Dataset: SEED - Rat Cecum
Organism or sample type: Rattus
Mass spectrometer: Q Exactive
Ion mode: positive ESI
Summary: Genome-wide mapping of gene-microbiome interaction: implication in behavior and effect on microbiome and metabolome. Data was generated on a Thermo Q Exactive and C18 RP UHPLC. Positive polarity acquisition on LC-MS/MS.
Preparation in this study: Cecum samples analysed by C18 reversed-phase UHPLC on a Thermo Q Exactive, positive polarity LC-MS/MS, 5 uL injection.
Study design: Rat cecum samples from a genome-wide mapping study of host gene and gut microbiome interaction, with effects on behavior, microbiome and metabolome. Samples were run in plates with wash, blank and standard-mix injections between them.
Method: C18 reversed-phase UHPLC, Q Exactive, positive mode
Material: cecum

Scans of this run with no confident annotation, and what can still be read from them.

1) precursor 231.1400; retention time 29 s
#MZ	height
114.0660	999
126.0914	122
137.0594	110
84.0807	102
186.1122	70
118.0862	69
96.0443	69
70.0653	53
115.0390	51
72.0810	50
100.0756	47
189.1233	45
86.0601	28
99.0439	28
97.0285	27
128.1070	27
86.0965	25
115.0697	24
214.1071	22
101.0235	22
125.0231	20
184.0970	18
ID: No formula scored well. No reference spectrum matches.

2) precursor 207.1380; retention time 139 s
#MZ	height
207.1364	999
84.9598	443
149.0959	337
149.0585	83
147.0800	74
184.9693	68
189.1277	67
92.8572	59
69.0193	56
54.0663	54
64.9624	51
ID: Best ion formula, uncertain: C13H19O2+.

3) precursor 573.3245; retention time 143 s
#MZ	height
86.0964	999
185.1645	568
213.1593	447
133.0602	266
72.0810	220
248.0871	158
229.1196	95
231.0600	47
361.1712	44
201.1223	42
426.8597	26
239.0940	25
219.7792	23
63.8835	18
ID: Small ions: 86.0964 C5H12N+, 72.0810 C4H10N+. Often a marker: 86.0964 (leucine or isoleucine immonium); isomers are possible. No formula scored well. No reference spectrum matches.

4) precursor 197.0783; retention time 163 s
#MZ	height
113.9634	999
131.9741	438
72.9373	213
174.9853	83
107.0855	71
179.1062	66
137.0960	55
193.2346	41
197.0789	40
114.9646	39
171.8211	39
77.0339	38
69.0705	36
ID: Reads as inorganic or metal-containing ion.

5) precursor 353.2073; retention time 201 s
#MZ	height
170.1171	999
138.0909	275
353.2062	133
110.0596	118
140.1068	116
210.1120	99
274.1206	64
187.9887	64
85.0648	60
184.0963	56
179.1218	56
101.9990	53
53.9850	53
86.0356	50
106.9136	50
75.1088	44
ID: Composition C21H30NaO3+; not identified further. This ion alone may not settle the call. Some main peaks are unassigned, so the spectrum may be mixed.

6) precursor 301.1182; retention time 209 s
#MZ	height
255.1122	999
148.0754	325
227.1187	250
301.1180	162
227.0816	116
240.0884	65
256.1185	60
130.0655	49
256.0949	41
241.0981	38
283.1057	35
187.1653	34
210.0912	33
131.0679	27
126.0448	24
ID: C16H17N2O4+; most likely C16H16N2O4 as [M+H]+. No structure assigned.
Peaks: 130.0655 C9H8N+; 148.0754 C9H10NO+; 227.0816 C13H11N2O2+; 255.1122 C15H15N2O2+; 301.1180 precursor
Structure candidates for C16H16N2O4 [M+H]+, most likely first: C=CC1=C(C)C(=CC2=C(C)C(=CCC(=O)O)C(=O)N2)NC1=O (in silico) 5%; C=CC1=C(C)C(=O)NC1=CC1=C(C)C(=CCC(=O)O)C(=O)N1 (in silico) 5%; not listed 90%

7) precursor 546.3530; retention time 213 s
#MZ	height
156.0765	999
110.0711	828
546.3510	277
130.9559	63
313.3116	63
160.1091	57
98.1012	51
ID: C30H48N3O6+; most likely C30H47N3O6 as [M+H]+. No structure assigned. Class: Steroids and steroid derivatives.
Peaks: 110.0711 C5H8N3+; 156.0765 C6H10N3O2+; 546.3510 precursor
Structure candidates for C30H47N3O6 [M+H]+, most likely first: His-CA, CC(CCC(=O)NC(Cc1cnc[nH]1)C(=O)O)C1CCC2C3C(O)CC4CC(O)CCC4(C)C3CC(O)C12C 16%; His-bMCA, CC(CCC(=O)NC(Cc1cnc[nH]1)C(=O)O)C1CCC2C3C(O)C(O)C4CC(O)CCC4(C)C3CCC12C (in silico) 11%; CC(CCC(=O)c1ncc(CC(N)C(=O)O)[nH]1)C1CCC2C3C(O)CC4CC(O)CCC4(C)C3CC(O)C12C 5%; not listed 68%

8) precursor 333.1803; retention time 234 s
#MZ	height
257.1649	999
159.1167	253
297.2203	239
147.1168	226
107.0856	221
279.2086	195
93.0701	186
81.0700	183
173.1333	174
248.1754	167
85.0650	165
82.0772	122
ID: Best ion formula, uncertain: C18H25N2O4+. This scan alone may not settle the call.
Peaks: 81.0700 C6H9+; 85.0650 C5H9O+; 93.0701 C7H9+; 107.0856 C8H11+; 147.1168 C11H15+; 159.1167 C12H15+; 257.1649 C16H21N2O+

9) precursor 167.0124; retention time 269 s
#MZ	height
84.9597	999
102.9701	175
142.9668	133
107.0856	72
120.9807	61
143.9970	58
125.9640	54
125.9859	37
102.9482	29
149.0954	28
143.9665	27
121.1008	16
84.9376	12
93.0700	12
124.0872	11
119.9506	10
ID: Reads as inorganic or metal-containing ion.

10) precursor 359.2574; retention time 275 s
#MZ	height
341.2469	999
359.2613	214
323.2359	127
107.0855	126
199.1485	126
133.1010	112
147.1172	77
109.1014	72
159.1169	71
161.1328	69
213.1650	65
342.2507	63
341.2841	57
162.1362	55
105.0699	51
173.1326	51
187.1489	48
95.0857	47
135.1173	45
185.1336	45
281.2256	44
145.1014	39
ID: [M+H-2H2O]+ of C23H38O5, probably Norcholic acid, CC(CC(=O)O)C1CCC2C3C(O)CC4CC(O)CCC4(C)C3CC(O)C12C. Class: Steroids and steroid derivatives.
Peaks: 95.0857 C7H11+; 105.0699 C8H9+; 107.0855 C8H11+; 109.1014 C8H13+; 133.1010 C10H13+; 135.1173 C10H15+; 147.1172 C11H15+; 159.1169 C12H15+; 161.1328 C12H17+; 173.1326 C13H17+; 187.1489 C14H19+; 199.1485 C15H19+; 281.2256 C21H29+; 323.2359 C23H31O+; 341.2469 C23H33O2+; 359.2613 precursor
Structure candidates for C23H38O5 [M+H-2H2O]+, most likely first: Norcholic acid, CC(CC(=O)O)C1CCC2C3C(O)CC4CC(O)CCC4(C)C3CC(O)C12C 75%; Noravicholic acid, CC(CC(=O)O)C1C(O)CC2C3C(O)CC4CC(O)CCC4(C)C3CCC21C 5%; not listed 20%

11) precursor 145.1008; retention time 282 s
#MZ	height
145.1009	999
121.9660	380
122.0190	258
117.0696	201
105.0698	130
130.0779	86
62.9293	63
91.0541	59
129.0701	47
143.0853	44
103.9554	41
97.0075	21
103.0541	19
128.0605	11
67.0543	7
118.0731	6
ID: Composition C11H13+; not identified further. This scan alone may not settle the call.

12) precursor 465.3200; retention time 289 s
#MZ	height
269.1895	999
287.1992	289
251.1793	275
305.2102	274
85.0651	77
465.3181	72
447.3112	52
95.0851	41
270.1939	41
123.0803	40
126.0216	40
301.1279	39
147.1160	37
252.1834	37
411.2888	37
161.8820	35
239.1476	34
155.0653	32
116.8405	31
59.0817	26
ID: C27H45O6+; most likely C27H44O6 as [M+H]+. No structure assigned. Some main peaks are unassigned, so the spectrum may be mixed.

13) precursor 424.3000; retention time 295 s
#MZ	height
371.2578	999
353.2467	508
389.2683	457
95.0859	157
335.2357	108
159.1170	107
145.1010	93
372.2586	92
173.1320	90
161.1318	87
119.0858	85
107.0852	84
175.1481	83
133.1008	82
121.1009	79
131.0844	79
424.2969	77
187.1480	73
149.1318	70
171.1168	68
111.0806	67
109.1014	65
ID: Small ions: 173.1320 C13H17+, 171.1168 C13H15+, 161.1318 C12H17+, 159.1170 C12H15+, 149.1318 C11H17+, 145.1010 C11H13+, 133.1008 C10H13+, 121.1009 C9H13+, 119.0858 C9H11+, 111.0806 C7H11O+, 109.1014 C8H13+, 107.0852 C8H11+, 95.0859 C7H11+. No formula scored well. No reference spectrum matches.

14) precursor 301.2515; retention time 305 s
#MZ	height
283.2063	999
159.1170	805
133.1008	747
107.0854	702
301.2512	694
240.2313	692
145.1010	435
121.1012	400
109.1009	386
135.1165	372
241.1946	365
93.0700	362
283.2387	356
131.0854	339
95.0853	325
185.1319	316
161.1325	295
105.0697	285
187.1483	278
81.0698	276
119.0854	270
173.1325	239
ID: Best ion formula, uncertain: C21H33O+.
Peaks: 81.0698 C6H9+; 93.0700 C7H9+; 95.0853 C7H11+; 105.0697 C8H9+; 107.0854 C8H11+; 109.1009 C8H13+; 119.0854 C9H11+; 121.1012 C9H13+; 131.0854 C10H11+; 133.1008 C10H13+; 135.1165 C10H15+; 145.1010 C11H13+; 159.1170 C12H15+; 161.1325 C12H17+; 173.1325 C13H17+; 185.1319 C14H17+; 187.1483 C14H19+; 241.1946 C18H25+; 301.2512 precursor
Structure candidates for C21H32O [M+H]+, most likely first: Allylestrenol, C=CCC1(O)CCC2C3CCC4=CCCCC4C3CCC21C 27%; 5alpha-Pregn-2-en-20-one, CC(=O)C1CCC2C3CCC4CC=CCC4(C)C3CCC12C 10%; CC1CCC2(C)C(=CCC3C4CC(C)C(=O)C4(C)CCC32)C1 9%; C=CC(=C)CCC1C(=C)CCC2C(C)(C(C)=O)CCCC12C 3%; not listed 51%

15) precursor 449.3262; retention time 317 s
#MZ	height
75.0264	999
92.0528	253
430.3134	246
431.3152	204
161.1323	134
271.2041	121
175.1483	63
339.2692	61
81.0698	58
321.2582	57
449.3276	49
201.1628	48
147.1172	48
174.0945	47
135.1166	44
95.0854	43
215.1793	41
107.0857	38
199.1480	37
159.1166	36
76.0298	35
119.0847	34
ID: Composition C27H45O5+; not identified further. This scan alone may not settle the call. Some main peaks are unassigned, so the spectrum may be mixed.

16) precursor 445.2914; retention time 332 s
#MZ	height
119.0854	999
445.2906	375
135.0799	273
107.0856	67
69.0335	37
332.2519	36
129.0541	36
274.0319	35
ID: Small ions: 119.0854 C9H11+, 107.0856 C8H11+. Ranked ion formulas (unconfirmed): C25H42NaO5+ (score 0.33, explains 85%); C22H41N2O7+ (score 0.10, explains 85%). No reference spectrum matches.

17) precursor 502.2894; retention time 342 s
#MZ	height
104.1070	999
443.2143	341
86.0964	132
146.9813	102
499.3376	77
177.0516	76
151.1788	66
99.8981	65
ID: C23H46NNaO7P+; most likely C23H46NO7P as [M+Na]+. No structure assigned. Class: Glycerophospholipids.
Peaks: 86.0964 C5H12N+; 104.1070 C5H14NO+; 146.9813 C2H5NaO4P+

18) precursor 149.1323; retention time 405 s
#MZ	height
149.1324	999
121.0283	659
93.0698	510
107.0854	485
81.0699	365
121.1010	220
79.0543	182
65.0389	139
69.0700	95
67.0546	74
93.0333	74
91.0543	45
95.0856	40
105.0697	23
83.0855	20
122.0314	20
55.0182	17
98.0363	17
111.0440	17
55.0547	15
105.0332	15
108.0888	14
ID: Composition C11H17+; not identified further.
Peaks: 65.0389 C5H5+; 67.0546 C5H7+; 69.0700 C5H9+; 79.0543 C6H7+; 81.0699 C6H9+; 91.0543 C7H7+; 93.0698 C7H9+; 95.0856 C7H11+; 107.0854 C8H11+; 121.1010 C9H13+; 149.1324 precursor
